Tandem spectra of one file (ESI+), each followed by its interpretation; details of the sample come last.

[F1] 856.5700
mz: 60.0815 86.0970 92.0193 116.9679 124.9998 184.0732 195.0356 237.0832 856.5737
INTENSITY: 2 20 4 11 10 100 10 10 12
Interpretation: Ion formula probably C46H83NO11P+. A better scan would help confirm this. Confidence 0.76. RT 6.9 min.
Peak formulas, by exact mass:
  856.5737: precursor
  184.0732: C5H15NO4P+
  124.9998: C2H6O4P+
  86.0970: C5H12N+
Possible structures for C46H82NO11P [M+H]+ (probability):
  CCCCCCCCC=CCCCCCCCC(=O)OCC(COP(=O)([O-])OCC[N+](C)(C)C)OC(=O)CCCC=CCC1C2CC(OO2)C1C=CC(O)CCCCC 0.07
  CCC=CCC(O)C=CC1C2CC(OO2)C1CC=CCCCC(=O)OC(COC(=O)CCCCCCCCCCCCCCCCC)COP(=O)([O-])OCC[N+](C)(C)C 0.03
  other 0.90

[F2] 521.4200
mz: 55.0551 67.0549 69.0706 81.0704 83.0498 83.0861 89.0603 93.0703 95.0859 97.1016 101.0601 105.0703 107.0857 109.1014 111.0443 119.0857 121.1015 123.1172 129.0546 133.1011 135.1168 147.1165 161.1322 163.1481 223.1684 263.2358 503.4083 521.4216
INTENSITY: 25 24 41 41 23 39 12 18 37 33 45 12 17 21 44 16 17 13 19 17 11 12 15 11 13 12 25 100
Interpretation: By mass alone: 163.1481 C12H19+, 135.1168 C10H15+, 133.1011 C10H13+, 129.0546 C6H9O3+, 123.1172 C9H15+, 121.1015 C9H13+, 119.0857 C9H11+, 111.0443 C6H7O2+, 109.1014 C8H13+, 107.0857 C8H11+, 105.0703 C8H9+, 101.0601 C5H9O2+, 97.1016 C7H13+, 95.0859 C7H11+, 93.0703 C7H9+, 89.0603 C4H9O2+, 83.0861 C6H11+, 83.0498 C5H7O+, 81.0704 C6H9+, 69.0706 C5H9+, 67.0549 C5H7+. Possible markers: 89.0603 (polyethylene glycol unit). RT 6.9 min.

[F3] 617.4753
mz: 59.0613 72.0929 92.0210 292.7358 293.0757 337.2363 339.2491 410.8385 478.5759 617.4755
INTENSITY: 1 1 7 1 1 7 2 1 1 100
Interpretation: Ion formula probably C36H66NaO6+. A better scan would help confirm this. RT 6.9 min.

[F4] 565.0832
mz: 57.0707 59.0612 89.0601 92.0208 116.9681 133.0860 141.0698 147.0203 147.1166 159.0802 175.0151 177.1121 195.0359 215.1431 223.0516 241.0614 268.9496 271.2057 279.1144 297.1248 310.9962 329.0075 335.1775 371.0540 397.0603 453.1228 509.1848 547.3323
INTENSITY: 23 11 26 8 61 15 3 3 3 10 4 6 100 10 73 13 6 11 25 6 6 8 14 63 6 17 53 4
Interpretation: By mass alone: 133.0860 C6H13O3+, 89.0601 C4H9O2+. Possible markers: 133.0860 (polyethylene glycol unit), 89.0601 (polyethylene glycol unit). RT 6.9 min.

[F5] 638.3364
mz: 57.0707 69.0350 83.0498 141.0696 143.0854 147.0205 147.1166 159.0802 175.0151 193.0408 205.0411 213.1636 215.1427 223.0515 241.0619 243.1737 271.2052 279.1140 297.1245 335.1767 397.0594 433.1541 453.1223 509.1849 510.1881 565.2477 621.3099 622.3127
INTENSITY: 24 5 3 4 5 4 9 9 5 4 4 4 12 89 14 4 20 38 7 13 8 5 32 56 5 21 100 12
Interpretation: The ion is C33H54NO7P2+. RT 6.9 min.

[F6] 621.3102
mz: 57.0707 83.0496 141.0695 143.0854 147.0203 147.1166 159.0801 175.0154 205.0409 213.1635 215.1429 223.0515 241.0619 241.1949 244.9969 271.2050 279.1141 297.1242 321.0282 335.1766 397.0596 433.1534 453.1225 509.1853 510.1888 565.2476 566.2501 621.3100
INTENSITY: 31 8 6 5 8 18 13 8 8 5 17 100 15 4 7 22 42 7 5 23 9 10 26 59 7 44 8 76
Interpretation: Likely formula C33H50O7P2 ([M+H]+, ion C33H51O7P2+). RT 6.9 min.

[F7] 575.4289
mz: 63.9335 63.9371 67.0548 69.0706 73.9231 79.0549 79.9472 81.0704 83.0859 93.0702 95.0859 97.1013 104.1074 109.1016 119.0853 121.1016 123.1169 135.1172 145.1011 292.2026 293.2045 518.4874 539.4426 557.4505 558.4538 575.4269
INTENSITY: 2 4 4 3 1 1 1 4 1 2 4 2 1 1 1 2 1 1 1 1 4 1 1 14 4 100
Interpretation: By mass alone: 135.1172 C10H15+, 123.1169 C9H15+, 121.1016 C9H13+, 109.1016 C8H13+, 104.1074 C5H14NO+, 97.1013 C7H13+, 95.0859 C7H11+, 93.0702 C7H9+, 83.0859 C6H11+, 81.0704 C6H9+, 79.0549 C6H7+, 69.0706 C5H9+, 67.0548 C5H7+. RT 6.9 min.

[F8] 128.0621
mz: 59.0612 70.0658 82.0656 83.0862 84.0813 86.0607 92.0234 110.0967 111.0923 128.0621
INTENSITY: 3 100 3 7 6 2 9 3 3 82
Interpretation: Unknown. RT 7.0 min.

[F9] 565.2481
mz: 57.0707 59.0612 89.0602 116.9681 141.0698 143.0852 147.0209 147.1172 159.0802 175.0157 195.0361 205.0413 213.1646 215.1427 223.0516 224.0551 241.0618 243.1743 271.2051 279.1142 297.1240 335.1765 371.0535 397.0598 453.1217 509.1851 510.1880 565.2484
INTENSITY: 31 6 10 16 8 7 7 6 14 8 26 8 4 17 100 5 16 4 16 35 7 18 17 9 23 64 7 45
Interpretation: Ion formula probably C29H43O7P2+. RT 7.0 min.

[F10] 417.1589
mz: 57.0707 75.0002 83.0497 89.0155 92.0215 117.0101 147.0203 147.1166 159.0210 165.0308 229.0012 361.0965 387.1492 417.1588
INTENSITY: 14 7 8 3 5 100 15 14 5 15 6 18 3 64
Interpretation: [M+H]+ of C19H30O6P2; a weak lead is CC(C)(C)c1ccc(OP2OCC3(COP(O)OC3)CO2)c(C(C)(C)C)c1 or something close to it. Confidence 0.51. RT 7.0 min.
Peak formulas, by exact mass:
  417.1588: precursor
  361.0965: C15H23O6P2+ loss of C4H8
  159.0210: C6H8O3P+
  147.1166: C11H15+
  147.0203: C5H8O3P+
  83.0497: C5H7O+
  57.0707: C4H9+
Possible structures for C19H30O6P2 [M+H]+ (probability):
  CC(C)(C)c1ccc(OP2OCC3(COP(O)OC3)CO2)c(C(C)(C)C)c1 0.42
  CCCCOP1OCC2(CO1)COP(Oc1ccc(C(C)(C)C)cc1)OC2 (in silico) 0.03
  other 0.55

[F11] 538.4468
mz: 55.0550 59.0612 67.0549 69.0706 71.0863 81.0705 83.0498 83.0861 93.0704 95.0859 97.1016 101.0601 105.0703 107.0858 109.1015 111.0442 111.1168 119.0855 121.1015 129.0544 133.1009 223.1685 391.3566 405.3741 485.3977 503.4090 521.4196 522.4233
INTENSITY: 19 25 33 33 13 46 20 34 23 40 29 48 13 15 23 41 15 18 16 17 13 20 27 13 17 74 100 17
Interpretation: Ion formula probably C32H60NO5+. A better scan would help confirm this. Confidence 0.71. RT 7.0 min.
Peak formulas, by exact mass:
  405.3741: C27H49O2+
  133.1009: C10H13+
  129.0544: C6H9O3+
  121.1015: C9H13+
  119.0855: C9H11+
  111.1168: C8H15+
  111.0442: C6H7O2+
  109.1015: C8H13+
  107.0858: C8H11+
  105.0703: C8H9+
  101.0601: C5H9O2+
  97.1016: C7H13+
  95.0859: C7H11+
  93.0704: C7H9+
  83.0861: C6H11+
  83.0498: C5H7O+
  81.0705: C6H9+
  71.0863: C5H11+
  69.0706: C5H9+
  67.0549: C5H7+
  55.0550: C4H7+

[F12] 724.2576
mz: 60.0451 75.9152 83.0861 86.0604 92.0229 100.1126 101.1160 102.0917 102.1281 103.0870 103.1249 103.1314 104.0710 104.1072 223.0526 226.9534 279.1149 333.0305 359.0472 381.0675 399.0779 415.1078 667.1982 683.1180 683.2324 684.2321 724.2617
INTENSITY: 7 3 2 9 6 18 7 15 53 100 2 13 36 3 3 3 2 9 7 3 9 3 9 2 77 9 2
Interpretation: By mass alone: 104.0710 C4H10NO2+, 103.0870 C4H11N2O+, 102.1281 C6H16N+, 102.0917 C5H12NO+, 100.1126 C6H14N+, 86.0604 C4H8NO+, 60.0451 C2H6NO+. RT 7.0 min.

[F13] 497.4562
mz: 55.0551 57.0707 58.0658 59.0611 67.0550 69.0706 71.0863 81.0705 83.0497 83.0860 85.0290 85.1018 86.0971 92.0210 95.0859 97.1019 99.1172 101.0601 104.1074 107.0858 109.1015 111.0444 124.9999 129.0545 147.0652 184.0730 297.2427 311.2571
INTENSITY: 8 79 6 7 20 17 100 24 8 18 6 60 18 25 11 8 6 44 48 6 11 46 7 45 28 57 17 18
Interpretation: By mass alone: 111.0444 C6H7O2+, 109.1015 C8H13+, 107.0858 C8H11+, 104.1074 C5H14NO+, 101.0601 C5H9O2+, 99.1172 C7H15+, 97.1019 C7H13+, 95.0859 C7H11+, 86.0971 C5H12N+, 85.1018 C6H13+, 85.0290 C4H5O2+, 83.0860 C6H11+, 83.0497 C5H7O+, 81.0705 C6H9+, 71.0863 C5H11+, 69.0706 C5H9+, 67.0550 C5H7+, 58.0658 C3H8N+. Possible markers: 104.1074 (choline). RT 7.0 min.

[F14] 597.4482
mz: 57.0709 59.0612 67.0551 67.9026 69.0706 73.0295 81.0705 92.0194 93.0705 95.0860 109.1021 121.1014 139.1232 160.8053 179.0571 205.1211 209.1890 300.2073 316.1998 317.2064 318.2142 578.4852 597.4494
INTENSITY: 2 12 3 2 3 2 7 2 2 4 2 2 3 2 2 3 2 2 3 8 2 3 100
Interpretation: Ion formula probably C36H62NaO5+. Another ion of the same compound would help confirm this. RT 7.0 min.

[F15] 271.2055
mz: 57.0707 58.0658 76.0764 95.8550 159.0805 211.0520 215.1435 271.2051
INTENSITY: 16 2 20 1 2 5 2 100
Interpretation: Losses from the precursor: C4H8 to 215.1435. By mass alone: 159.0805 C11H11O+, 58.0658 C3H8N+. RT 7.0 min.

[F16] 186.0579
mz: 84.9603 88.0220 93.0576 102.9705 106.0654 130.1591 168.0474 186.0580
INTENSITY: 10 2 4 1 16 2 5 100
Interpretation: Ion formula probably C8H12NO2S+. Confidence 0.62. RT 7.0 min.
Peak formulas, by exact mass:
  186.0580: precursor
  168.0474: C8H10NOS+ loss of H2O
  106.0654: C7H8N+ loss of CH4O2S
  93.0576: C6H7N+•
  88.0220: C3H6NS+ loss of C5H6O2

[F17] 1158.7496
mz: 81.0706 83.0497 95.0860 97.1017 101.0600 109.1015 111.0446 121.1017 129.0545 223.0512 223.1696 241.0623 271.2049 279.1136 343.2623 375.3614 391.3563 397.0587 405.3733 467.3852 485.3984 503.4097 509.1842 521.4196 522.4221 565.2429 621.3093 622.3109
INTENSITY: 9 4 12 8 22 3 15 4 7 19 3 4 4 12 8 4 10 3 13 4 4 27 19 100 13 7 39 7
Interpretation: By mass alone: 129.0545 C6H9O3+, 111.0446 C6H7O2+, 101.0600 C5H9O2+, 97.1017 C7H13+, 95.0860 C7H11+, 81.0706 C6H9+. RT 7.0 min.

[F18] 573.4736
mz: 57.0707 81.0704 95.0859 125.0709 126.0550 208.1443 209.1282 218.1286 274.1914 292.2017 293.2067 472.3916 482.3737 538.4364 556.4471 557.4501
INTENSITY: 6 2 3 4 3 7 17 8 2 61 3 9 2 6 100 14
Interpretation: Likely formula C34H57N3O3 ([M+NH4]+, ion C34H61N4O3+). RT 7.0 min.

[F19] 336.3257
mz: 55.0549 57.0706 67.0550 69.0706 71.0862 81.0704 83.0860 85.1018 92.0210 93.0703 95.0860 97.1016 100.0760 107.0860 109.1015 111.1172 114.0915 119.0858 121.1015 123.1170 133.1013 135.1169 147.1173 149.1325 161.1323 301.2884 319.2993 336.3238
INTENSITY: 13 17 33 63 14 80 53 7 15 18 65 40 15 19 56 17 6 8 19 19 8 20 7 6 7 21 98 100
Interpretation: Losses from the precursor: NH3 to 319.2993. By mass alone: 149.1325 C11H17+, 135.1169 C10H15+, 133.1013 C10H13+, 123.1170 C9H15+, 121.1015 C9H13+, 119.0858 C9H11+, 114.0915 C6H12NO+, 111.1172 C8H15+, 109.1015 C8H13+, 107.0860 C8H11+, 100.0760 C5H10NO+, 97.1016 C7H13+, 95.0860 C7H11+, 93.0703 C7H9+, 85.1018 C6H13+, 83.0860 C6H11+, 81.0704 C6H9+, 71.0862 C5H11+, 69.0706 C5H9+, 57.0706 C4H9+. RT 7.0 min.

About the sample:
Sample origin: Homo sapiens
Acquired on: Q-Exactive MS
Study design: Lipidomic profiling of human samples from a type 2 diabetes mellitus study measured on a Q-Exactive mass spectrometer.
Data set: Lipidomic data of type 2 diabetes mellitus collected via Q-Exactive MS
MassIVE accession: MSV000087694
